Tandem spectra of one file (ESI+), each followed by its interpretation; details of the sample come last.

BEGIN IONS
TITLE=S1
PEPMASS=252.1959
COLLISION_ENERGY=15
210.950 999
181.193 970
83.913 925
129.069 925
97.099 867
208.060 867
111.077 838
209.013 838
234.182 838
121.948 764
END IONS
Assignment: Ion formula probably C15H26NO2+. Some main peaks are unassigned, so the spectrum may be mixed. RT 1751 s.

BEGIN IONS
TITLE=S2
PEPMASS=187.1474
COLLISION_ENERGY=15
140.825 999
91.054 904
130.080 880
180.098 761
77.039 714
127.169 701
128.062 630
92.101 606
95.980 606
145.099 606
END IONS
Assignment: Ion formula C14H19+; adduct and structure open. This scan alone may not settle the call. Some main peaks are unassigned, so the spectrum may be mixed. RT 1753 s.

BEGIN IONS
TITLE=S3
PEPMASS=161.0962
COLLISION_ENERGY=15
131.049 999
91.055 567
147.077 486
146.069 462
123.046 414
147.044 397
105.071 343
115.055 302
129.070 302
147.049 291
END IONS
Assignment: Ion formula probably C11H13O+. Some main peaks are unassigned, so the spectrum may be mixed. RT 1755 s.

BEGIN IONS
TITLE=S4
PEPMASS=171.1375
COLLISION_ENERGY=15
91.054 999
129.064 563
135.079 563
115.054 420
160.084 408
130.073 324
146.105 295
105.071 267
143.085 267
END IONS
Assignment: Ion formula probably C10H19O2+. Some main peaks are unassigned, so the spectrum may be mixed. RT 1757 s.

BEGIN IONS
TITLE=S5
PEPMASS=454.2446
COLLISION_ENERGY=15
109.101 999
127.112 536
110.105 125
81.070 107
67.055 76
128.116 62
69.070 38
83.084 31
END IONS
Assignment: By mass alone: 109.101 C8H13+, 67.055 C5H7+. RT 1758 s.

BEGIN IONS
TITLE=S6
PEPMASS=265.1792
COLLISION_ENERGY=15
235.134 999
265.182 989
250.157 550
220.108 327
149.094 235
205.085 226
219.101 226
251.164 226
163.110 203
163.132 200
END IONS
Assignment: Ion formula probably C16H25O3+. (p = 0.85). RT 1760 s.
Fragment ions: m/z 251.164 C15H23O3+ (CH2 lost); m/z 235.134 C14H19O3+ (C2H6 lost); m/z 163.132 C8H19O3+; m/z 163.110 C11H15O+; m/z 149.094 C10H13O+

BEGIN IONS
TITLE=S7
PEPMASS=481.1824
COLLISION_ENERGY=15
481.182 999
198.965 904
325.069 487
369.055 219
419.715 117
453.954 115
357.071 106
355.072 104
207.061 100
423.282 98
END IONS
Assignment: No confident match or formula. RT 1760 s.

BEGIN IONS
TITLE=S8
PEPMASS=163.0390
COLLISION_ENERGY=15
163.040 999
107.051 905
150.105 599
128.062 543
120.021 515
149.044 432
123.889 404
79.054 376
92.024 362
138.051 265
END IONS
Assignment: Ion formula probably C9H7O3+. This scan alone may not settle the call. Some main peaks are unassigned, so the spectrum may be mixed. RT 1760 s.

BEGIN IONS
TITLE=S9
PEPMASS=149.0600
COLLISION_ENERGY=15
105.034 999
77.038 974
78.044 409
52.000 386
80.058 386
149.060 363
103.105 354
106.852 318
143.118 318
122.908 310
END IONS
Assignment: Ion formula probably C9H9O2+. Some main peaks are unassigned, so the spectrum may be mixed. RT 1762 s.

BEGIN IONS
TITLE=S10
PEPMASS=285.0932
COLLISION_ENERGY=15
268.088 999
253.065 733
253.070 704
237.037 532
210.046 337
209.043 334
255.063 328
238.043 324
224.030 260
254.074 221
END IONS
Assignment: Tentative formulas, best first: C17H17O2S+ 0.56. The first would be C17H16O2S as [M+H]+. If C17H17O2S+: peaks explained: 253.070 C16H13OS+, 253.065 C16H13OS+, 237.037 C15H9OS+, 209.043 C14H9S+. Losses from the precursor: CH4O to 253.065. The spectrum may be mixed. RT 1762 s.

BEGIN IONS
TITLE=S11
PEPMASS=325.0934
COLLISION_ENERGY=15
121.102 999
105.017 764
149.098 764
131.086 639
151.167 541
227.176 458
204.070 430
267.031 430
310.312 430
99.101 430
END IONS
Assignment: By mass alone: 121.102 C9H13+, 105.017 C3H5O4+. RT 1764 s.

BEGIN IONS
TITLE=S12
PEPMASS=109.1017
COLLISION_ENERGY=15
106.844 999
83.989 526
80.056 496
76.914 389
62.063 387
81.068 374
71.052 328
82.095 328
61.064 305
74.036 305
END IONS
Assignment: No annotation. RT 1766 s.

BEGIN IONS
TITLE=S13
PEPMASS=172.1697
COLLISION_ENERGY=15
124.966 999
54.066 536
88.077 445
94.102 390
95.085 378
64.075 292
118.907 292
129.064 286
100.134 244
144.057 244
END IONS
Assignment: By mass alone: 88.077 C4H10NO+. RT 1769 s.

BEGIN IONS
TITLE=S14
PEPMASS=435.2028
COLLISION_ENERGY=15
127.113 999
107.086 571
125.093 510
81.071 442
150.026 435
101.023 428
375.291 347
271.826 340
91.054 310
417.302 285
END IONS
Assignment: By mass alone: 127.113 C8H15O+, 107.086 C8H11+, 81.071 C6H9+. RT 1769 s.

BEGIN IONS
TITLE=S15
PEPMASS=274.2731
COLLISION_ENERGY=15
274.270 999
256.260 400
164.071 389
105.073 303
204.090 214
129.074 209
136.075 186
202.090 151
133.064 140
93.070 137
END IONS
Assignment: Ion formula probably C16H36NO2+. This spectrum alone may not be enough to confirm it. RT 1769 s.

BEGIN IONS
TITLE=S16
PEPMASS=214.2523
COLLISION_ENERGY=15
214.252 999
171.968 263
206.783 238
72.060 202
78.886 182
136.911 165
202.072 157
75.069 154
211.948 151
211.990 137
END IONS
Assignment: Ion formula probably C14H32N+. Some main peaks are unassigned, so the spectrum may be mixed. RT 1774 s.

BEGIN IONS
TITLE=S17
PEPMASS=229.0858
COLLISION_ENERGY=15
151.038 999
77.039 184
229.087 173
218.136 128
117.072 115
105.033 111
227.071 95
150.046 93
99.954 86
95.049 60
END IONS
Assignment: Ion C14H13O3+, likely [M+H]+ of C14H12O3; structure open. Likely class: Benzene and substituted derivatives. (p = 0.77). RT 1774 s.
Ranked candidates for C14H12O3 [M+H]+: oxybenzone, COc1ccc(C(=O)c2ccccc2)c(O)c1 0.24; not listed 0.76
Fragment ions: m/z 151.038 C8H7O3+ (C6H6 lost); m/z 105.033 C7H5O+; m/z 95.049 C6H7O+; m/z 77.039 C6H5+

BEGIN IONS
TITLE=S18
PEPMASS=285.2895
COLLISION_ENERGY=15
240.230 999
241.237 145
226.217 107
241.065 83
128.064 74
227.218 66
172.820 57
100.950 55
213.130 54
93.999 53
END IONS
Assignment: Ion formula probably C17H37N2O+. (p = 0.54). RT 1776 s.
Ranked candidates for C17H36N2O [M+H]+: N-[3-(Dimethylamino)propyl]dodecanamide, CCCCCCCCCCCC(=O)NCCCN(C)C 0.10; N-[2-(dimethylamino)ethyl]tridecanamide, CCCCCCCCCCCCC(=O)NCCN(C)C 0.07; not listed 0.83
Fragment ions: m/z 240.230 C15H30NO+ (C2H7N lost); m/z 226.217 C14H28NO+ (C3H9N lost)

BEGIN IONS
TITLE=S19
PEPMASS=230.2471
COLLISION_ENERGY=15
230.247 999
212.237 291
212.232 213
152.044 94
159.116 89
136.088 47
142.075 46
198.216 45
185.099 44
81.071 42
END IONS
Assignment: Ion formula probably C14H32NO+. RT 1777 s.

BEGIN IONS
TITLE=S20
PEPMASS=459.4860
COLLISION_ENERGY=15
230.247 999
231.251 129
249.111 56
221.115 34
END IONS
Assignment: Ion formula probably C28H63N2O2+. (p = 0.79). RT 1778 s.
Fragment ions: m/z 230.247 C14H32NO+

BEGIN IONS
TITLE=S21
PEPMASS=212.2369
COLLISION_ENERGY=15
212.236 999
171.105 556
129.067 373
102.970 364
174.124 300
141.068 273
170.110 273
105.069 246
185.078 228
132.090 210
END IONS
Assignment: Ion formula C14H30N+; adduct and structure open. May be an in-source fragment. Some main peaks are unassigned, so the spectrum may be mixed. RT 1780 s.

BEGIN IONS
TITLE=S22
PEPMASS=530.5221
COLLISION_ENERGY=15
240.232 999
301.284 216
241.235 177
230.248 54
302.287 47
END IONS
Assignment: Tentative formulas, best first: C36H68NO+ 0.16. RT 1781 s.

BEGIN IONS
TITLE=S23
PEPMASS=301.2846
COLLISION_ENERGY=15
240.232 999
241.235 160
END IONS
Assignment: [M+H]+ of C17H36N2O2; probably lauramidopropyl dimethylamine oxide, CCCCCCCCCCCC(=O)NCCC[N+](C)(C)[O-] or a near isomer. Likely class: Fatty Acyls. (p = 0.76). RT 1781 s.
Ranked candidates for C17H36N2O2 [M+H]+: lauramidopropyl dimethylamine oxide, CCCCCCCCCCCC(=O)NCCC[N+](C)(C)[O-] 0.76; not listed 0.24
Fragment ions: m/z 240.232 C15H30NO+ (C2H7NO lost)

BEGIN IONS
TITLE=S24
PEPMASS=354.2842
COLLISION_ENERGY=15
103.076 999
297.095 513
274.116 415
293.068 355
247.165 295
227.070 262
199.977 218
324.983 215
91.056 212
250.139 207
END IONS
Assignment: Ion formula C17H40NO6+; adduct and structure open. This scan alone may not settle the call. Some main peaks are unassigned, so the spectrum may be mixed. RT 1782 s.

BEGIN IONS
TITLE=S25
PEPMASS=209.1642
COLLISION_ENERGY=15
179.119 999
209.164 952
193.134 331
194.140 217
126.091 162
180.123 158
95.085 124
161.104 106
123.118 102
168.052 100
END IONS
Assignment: Tentative formulas, best first: C12H21N2O+ 0.59. The first would be C12H20N2O as [M+H]+. If C12H21N2O+: peaks explained: 193.134 C11H17N2O+, 179.119 C10H15N2O+, 126.091 C7H12NO+, 123.118 C9H15+, 95.085 C7H11+. RT 1783 s.

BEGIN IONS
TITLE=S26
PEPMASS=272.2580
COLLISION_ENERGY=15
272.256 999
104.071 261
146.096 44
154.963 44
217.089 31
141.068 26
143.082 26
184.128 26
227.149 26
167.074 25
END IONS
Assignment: Ion formula probably C16H34NO2+. (p = 0.66). RT 1786 s.
Ranked candidates for C16H33NO2 [M+H]+: 2-(Dodecyldimethylammonio)acetate, CCCCCCCCCCCC[N+](C)(C)CC(=O)[O-] 0.19; not listed 0.81
Fragment ions: m/z 272.256 C16H34NO2+ (precursor); m/z 104.071 C4H10NO2+

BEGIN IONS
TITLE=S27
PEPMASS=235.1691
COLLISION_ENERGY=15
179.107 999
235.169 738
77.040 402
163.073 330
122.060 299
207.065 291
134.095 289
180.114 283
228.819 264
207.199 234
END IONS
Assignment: Ion formula probably C15H23O2+. Some main peaks are unassigned, so the spectrum may be mixed. RT 1787 s.

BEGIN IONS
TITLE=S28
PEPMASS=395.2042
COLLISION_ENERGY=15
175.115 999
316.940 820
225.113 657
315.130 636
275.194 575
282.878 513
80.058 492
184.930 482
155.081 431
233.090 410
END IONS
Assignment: No annotation. RT 1788 s.

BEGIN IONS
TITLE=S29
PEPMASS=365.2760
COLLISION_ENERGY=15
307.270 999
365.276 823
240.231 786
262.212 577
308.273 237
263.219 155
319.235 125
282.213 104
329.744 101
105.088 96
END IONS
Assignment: [M+Na]+ of C19H38N2O3; a weak lead is Lauramidopropyl betaine, CCCCCCCCCCCC(=O)NCCC[N+](C)(C)CC(=O)[O-] or something close to it. (p = 0.62). RT 1791 s.
Ranked candidates for C19H38N2O3 [M+Na]+: Lauramidopropyl betaine, CCCCCCCCCCCC(=O)NCCC[N+](C)(C)CC(=O)[O-] 0.62; not listed 0.38
Fragment ions: m/z 365.276 C19H38N2NaO3+ (precursor); m/z 319.235 C17H32N2NaO2+ (C2H6O lost); m/z 262.212 C15H29NNaO+; m/z 240.231 C15H30NO+

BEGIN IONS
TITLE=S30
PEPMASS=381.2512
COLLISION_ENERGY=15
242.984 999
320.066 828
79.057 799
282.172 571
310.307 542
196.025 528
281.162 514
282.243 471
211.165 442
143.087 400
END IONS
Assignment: Ion formula C19H38KN2O3+; adduct and structure open. Another ion of the same compound would help confirm this. Some main peaks are unassigned, so the spectrum may be mixed. RT 1792 s.

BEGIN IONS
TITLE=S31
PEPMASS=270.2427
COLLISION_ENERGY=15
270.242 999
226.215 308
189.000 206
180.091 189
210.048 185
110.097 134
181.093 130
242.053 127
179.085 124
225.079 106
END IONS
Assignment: Ion formula probably C16H32NO2+. RT 1794 s.

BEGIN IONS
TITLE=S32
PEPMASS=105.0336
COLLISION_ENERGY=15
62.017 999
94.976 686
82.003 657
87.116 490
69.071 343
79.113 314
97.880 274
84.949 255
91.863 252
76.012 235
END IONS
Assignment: Ion formula probably C7H5O+. May be an in-source fragment. Some main peaks are unassigned, so the spectrum may be mixed. RT 1796 s.

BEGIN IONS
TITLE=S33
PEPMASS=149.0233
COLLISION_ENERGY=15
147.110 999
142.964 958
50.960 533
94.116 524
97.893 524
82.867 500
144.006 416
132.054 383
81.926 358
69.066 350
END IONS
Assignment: Ion formula C8H5O3+; adduct and structure open. This scan alone may not settle the call. Some main peaks are unassigned, so the spectrum may be mixed. RT 1800 s.

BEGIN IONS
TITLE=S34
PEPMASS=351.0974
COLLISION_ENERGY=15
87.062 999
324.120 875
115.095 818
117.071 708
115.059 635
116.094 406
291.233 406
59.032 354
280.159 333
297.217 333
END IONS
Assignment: No annotation. RT 1801 s.

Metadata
Instrument: Waters SYNAPT G2-S
